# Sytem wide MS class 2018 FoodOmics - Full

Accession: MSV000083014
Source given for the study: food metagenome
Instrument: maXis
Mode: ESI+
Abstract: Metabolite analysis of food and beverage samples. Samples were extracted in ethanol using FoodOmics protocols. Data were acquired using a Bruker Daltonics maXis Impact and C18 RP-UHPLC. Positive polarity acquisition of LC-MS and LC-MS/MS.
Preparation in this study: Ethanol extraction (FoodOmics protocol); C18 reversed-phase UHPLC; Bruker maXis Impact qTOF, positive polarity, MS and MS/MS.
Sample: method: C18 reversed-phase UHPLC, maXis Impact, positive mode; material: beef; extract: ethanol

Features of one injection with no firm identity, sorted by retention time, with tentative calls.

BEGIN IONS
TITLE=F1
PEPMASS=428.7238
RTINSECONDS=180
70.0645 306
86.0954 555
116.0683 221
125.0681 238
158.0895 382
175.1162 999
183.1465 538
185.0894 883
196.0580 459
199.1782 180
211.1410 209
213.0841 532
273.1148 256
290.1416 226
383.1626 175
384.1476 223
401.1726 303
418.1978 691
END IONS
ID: Fragments with one fitting formula: 70.0645 C4H8N+. Commonly read as 70.0645 (proline immonium), though other structures fit. No formula scored well. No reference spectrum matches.

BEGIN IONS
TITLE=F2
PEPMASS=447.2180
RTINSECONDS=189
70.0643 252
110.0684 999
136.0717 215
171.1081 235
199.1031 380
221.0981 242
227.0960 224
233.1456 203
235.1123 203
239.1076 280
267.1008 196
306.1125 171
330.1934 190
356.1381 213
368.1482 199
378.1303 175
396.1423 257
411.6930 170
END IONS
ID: No formula scored well. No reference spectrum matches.

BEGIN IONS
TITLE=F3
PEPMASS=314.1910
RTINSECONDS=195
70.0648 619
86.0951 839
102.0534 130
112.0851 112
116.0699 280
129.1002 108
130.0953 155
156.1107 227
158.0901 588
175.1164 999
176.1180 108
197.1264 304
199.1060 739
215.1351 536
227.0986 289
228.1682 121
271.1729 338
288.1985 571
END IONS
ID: Fragments with one fitting formula: 70.0648 C4H8N+. Commonly read as 70.0648 (proline immonium), though other structures fit. No formula scored well. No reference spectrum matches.

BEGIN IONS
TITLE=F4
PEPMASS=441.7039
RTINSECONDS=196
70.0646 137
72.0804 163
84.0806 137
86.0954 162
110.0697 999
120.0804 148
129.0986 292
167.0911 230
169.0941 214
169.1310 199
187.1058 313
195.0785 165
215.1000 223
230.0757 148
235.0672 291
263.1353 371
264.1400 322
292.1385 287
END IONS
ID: Fragments with one fitting formula: 120.0804 C8H10N+, 84.0806 C5H10N+, 72.0804 C4H10N+, 70.0646 C4H8N+. No formula scored well. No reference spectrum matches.

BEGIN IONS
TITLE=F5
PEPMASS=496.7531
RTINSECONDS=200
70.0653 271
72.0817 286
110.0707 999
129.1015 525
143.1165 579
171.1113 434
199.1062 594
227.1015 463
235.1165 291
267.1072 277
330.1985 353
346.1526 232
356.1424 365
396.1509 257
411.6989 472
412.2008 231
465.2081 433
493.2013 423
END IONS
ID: Fragments with one fitting formula: 110.0707 C5H8N3+, 72.0817 C4H10N+, 70.0653 C4H8N+. Commonly read as 110.0707 (histidine immonium), 70.0653 (proline immonium), though other structures fit. No formula scored well. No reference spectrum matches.

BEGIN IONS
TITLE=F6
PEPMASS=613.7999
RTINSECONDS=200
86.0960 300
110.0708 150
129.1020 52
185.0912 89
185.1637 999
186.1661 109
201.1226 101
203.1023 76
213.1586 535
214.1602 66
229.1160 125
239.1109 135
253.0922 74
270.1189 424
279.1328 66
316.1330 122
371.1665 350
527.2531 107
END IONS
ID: Fragments with one fitting formula: 110.0708 C5H8N3+, 86.0960 C5H12N+. Commonly read as 86.0960 (leucine or isoleucine immonium), though other structures fit. No formula scored well. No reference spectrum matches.

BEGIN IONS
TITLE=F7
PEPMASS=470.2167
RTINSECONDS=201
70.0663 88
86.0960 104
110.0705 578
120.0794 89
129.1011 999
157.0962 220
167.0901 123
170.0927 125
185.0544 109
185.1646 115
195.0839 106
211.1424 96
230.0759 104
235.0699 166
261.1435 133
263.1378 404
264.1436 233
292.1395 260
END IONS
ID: Fragments with one fitting formula: 110.0705 C5H8N3+, 86.0960 C5H12N+. Commonly read as 110.0705 (histidine immonium), though other structures fit. No formula scored well. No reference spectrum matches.

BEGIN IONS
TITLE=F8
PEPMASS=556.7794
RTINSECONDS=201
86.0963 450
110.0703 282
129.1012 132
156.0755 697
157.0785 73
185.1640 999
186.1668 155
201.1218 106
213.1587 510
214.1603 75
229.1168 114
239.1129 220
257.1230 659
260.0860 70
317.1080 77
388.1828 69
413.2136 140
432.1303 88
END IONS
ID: Fragments with one fitting formula: 86.0963 C5H12N+. Commonly read as 86.0963 (leucine or isoleucine immonium), though other structures fit. No formula scored well. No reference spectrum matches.
